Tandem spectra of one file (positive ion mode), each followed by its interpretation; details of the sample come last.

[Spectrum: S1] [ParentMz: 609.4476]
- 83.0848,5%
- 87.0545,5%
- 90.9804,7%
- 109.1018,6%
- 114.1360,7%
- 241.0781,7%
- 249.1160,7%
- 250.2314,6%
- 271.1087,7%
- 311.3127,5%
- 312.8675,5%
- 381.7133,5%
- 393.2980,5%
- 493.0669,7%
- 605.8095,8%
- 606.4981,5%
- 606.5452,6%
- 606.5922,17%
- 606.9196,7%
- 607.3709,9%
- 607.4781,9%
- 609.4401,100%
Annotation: Small ions: 87.0545 C3H7N2O+, 83.0848 C6H11+. No formula scored well. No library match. RT 10.4 min.

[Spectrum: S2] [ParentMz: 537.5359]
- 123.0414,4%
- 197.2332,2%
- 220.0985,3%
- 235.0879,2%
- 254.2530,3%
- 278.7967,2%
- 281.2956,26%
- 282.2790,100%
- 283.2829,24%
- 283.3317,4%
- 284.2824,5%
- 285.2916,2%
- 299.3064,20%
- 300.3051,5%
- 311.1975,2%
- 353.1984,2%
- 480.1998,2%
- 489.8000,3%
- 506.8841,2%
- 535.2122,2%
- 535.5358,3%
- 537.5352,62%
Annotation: Tentatively N-[2-(hexadecanoylamino)ethyl]hexadecanamide, CCCCCCCCCCCCCCCC(=O)NCCNC(=O)CCCCCCCCCCCCCCC or a related isomer (C34H68N2O2, [M+H]+). A better scan would help confirm this. Estimated probability 0.70. RT 10.4 min.
Fragment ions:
- m/z 281.2956 C18H37N2+
- m/z 282.2790 C18H36NO+
- m/z 299.3064 C18H39N2O+
- m/z 537.5352 precursor
Chance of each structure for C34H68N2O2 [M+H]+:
- N-[2-(hexadecanoylamino)ethyl]hexadecanamide, CCCCCCCCCCCCCCCC(=O)NCCNC(=O)CCCCCCCCCCCCCCC (0.70)
- not listed (0.30)

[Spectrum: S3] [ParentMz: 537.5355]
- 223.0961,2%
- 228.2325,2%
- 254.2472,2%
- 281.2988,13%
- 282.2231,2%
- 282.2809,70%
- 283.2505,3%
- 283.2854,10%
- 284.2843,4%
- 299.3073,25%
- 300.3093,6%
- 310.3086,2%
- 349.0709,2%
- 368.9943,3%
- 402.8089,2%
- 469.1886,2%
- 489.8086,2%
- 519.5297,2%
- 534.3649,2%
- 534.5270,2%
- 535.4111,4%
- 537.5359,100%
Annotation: Composition C34H69N2O2+; not identified further. A better scan would help confirm this. RT 10.4 min.

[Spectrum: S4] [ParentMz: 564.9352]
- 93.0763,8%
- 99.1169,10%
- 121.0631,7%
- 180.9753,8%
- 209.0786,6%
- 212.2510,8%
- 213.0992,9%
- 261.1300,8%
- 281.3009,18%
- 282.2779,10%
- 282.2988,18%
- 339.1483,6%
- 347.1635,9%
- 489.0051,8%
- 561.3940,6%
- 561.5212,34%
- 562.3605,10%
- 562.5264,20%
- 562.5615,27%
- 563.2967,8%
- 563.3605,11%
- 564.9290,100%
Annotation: Small ions: 99.1169 C7H15+. No formula scored well. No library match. RT 10.4 min.
